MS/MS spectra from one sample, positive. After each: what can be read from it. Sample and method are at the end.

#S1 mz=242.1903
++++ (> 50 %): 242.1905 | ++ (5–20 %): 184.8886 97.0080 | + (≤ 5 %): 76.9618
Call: Best ion formula, uncertain: C17H24N+. Retention time: 704 s.

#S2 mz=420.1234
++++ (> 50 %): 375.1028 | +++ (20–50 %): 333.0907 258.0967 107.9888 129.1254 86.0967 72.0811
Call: Precursor loses CH3NO to 375.1028. Fragments with one fitting formula: 86.0967 C5H12N+, 72.0811 C4H10N+. No confident formula. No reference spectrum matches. Retention time: 31 s.

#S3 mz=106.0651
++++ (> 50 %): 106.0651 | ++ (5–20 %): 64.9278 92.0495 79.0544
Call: The ion is C7H8N+. Retention time: 681 s.

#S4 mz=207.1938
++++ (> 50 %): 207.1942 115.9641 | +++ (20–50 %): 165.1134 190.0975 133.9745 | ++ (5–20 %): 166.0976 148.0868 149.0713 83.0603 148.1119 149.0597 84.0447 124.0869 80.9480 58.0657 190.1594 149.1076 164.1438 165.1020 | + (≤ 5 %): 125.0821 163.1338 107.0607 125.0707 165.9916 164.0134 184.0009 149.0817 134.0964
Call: No confident formula. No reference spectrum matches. Retention time: 706 s.

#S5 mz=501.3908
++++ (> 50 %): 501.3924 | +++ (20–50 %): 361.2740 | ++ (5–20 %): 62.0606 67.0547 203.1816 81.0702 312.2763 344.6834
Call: Fragments with one fitting formula: 81.0702 C6H9+, 67.0547 C5H7+, 62.0606 C2H8NO+. No confident formula. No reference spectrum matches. Retention time: 359 s.

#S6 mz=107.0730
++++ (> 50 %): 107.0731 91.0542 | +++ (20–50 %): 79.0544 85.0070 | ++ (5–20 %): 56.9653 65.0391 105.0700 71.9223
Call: Fragments with one fitting formula: 91.0542 C7H7+, 79.0544 C6H7+, 65.0391 C5H5+. No confident formula. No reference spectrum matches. Retention time: 363 s.

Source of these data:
Source: Rattus
Instrument: Q Exactive
Preparation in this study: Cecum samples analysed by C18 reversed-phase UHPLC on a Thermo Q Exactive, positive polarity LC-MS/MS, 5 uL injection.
Material: cecum
Method: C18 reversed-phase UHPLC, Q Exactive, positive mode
Data set: SEED - Rat Cecum
